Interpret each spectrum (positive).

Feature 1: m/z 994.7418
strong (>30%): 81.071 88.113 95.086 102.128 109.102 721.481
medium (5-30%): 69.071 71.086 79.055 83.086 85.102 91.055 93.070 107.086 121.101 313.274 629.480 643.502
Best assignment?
Low-mass fragments fit 102.128 C6H16N+, 95.086 C7H11+, 81.071 C6H9+. RT = 11.6 min

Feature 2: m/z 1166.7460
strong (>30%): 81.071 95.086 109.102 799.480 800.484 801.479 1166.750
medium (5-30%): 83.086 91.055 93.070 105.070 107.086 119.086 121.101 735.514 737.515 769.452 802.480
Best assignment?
Low-mass fragments fit 109.102 C8H13+, 95.086 C7H11+, 81.071 C6H9+. RT = 11.5 min

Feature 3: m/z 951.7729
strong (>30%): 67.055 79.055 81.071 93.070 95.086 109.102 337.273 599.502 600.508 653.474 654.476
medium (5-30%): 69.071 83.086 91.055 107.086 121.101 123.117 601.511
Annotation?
Tentative composition C59H103N2O7+. This ion alone may not settle the call. (p = 0.70). RT = 11.5 min

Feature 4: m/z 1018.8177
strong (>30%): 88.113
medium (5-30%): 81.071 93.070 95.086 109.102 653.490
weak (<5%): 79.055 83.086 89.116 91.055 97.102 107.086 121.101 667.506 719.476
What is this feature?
Low-mass fragments fit 95.086 C7H11+, 88.113 C5H14N+, 81.071 C6H9+. RT = 11.6 min

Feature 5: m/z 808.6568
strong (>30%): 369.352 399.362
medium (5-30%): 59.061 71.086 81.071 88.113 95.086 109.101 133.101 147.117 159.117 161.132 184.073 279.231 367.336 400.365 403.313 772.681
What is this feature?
Losses from the precursor: HCl to 772.681. Low-mass fragments fit 95.086 C7H11+, 88.113 C5H14N+, 81.071 C6H9+. RT = 11.5 min

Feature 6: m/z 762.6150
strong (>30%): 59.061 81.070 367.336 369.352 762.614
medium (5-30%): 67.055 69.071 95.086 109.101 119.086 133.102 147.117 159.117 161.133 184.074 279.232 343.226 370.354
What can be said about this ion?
Low-mass fragments fit 95.086 C7H11+, 81.070 C6H9+, 59.061 C2H7N2+. RT = 11.6 min

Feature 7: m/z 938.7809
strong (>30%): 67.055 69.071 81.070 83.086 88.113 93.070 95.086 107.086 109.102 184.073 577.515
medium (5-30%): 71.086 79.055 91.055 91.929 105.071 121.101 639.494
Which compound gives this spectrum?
Low-mass fragments fit 95.086 C7H11+, 88.113 C5H14N+, 81.070 C6H9+. RT = 11.5 min

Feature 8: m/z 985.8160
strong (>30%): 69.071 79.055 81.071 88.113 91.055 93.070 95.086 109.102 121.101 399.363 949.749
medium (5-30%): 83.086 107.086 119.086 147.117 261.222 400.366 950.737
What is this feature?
Tentative composition C60H109N2O8+. This ion alone may not settle the call. (p = 0.71). RT = 11.6 min

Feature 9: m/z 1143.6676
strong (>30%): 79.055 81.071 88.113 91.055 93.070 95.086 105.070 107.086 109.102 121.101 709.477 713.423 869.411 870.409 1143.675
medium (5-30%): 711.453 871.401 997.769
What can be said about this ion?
Low-mass fragments fit 95.086 C7H11+, 88.113 C5H14N+, 81.071 C6H9+. RT = 11.6 min

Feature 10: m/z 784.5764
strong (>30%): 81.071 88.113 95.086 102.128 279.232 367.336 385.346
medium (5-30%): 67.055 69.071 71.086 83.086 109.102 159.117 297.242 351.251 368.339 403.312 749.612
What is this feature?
Low-mass fragments fit 102.128 C6H16N+, 95.086 C7H11+, 88.113 C5H14N+. RT = 11.5 min

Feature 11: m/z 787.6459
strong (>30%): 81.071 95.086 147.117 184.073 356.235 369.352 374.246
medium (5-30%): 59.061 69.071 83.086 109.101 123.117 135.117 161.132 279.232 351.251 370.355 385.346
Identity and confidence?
Low-mass fragments fit 109.101 C8H13+, 95.086 C7H11+, 81.071 C6H9+. RT = 11.5 min

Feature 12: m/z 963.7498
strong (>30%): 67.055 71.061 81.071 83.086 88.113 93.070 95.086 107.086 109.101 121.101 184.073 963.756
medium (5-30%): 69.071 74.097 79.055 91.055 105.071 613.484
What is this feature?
Low-mass fragments fit 95.086 C7H11+, 88.113 C5H14N+, 81.071 C6H9+. RT = 11.5 min

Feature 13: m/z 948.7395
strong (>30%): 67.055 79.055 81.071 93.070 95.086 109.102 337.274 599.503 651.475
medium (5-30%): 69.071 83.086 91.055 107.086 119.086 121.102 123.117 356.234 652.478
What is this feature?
Low-mass fragments fit 95.086 C7H11+, 81.071 C6H9+, 67.055 C5H7+. RT = 11.5 min

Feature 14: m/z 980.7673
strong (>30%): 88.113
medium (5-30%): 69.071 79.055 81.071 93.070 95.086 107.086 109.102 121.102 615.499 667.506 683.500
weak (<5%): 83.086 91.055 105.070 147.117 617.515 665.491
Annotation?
Low-mass fragments fit 95.086 C7H11+, 88.113 C5H14N+, 81.071 C6H9+. RT = 11.5 min

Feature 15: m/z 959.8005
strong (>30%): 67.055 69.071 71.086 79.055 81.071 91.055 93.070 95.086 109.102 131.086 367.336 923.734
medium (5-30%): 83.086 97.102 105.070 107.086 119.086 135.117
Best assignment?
Tentative composition C58H107N2O8+. This ion alone may not settle the call. (p = 0.83). RT = 11.6 min

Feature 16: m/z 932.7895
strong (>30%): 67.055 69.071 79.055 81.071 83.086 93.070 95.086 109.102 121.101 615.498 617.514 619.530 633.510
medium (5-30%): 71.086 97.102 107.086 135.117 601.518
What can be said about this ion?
Tentative composition C57H106NO8+. RT = 11.5 min

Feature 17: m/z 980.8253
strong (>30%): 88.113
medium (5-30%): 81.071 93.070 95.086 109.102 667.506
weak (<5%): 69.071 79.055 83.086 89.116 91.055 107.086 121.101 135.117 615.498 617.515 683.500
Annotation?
Low-mass fragments fit 95.086 C7H11+, 88.113 C5H14N+, 81.071 C6H9+. RT = 11.6 min

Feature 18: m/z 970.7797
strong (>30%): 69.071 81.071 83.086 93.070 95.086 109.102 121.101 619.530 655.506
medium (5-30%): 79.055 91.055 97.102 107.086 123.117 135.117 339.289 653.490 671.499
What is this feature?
Low-mass fragments fit 109.102 C8H13+, 95.086 C7H11+, 81.071 C6H9+. RT = 11.5 min

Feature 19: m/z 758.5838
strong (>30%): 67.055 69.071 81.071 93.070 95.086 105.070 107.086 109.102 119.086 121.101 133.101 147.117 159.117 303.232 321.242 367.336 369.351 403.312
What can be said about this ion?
Low-mass fragments fit 95.086 C7H11+, 93.070 C7H9+, 81.071 C6H9+. RT = 11.5 min

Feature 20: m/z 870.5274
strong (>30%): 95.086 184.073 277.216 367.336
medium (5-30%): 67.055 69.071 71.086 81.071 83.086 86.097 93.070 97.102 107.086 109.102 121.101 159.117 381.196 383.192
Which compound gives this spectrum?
Low-mass fragments fit 95.086 C7H11+, 86.097 C5H12N+, 81.071 C6H9+. RT = 11.5 min

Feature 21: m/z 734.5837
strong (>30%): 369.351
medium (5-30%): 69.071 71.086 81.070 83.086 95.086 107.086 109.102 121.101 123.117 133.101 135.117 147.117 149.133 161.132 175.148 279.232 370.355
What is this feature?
Tentative composition C42H81NNaO7+. This ion alone may not settle the call. (p = 0.54). RT = 11.5 min

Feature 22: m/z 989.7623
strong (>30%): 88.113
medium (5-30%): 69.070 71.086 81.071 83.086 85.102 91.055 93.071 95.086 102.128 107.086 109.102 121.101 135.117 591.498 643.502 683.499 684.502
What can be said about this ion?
Low-mass fragments fit 95.086 C7H11+, 88.113 C5H14N+, 81.071 C6H9+. RT = 11.5 min

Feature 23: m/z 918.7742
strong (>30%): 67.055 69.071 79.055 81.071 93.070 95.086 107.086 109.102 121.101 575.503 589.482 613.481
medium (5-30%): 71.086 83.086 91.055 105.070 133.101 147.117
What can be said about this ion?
Tentative composition C56H104NO8+. RT = 11.5 min

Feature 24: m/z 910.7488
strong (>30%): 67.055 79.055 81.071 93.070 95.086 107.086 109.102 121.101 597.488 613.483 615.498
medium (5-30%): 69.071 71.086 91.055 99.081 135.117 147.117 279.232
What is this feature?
Likely formula C57H96O7 ([M+NH4]+, ion C57H100NO7+). (p = 0.93). RT = 11.5 min

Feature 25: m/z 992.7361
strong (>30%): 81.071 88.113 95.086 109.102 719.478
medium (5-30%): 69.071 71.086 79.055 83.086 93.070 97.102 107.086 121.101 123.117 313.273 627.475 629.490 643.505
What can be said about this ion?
Low-mass fragments fit 95.086 C7H11+, 88.113 C5H14N+, 81.071 C6H9+. RT = 11.6 min

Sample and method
Sample origin: Homo sapiens
Extract: chloroform/methanol (2:1)
Material: plasma
Data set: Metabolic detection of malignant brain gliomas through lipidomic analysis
Keywords: Malignant brain gliomas, Lipidomics
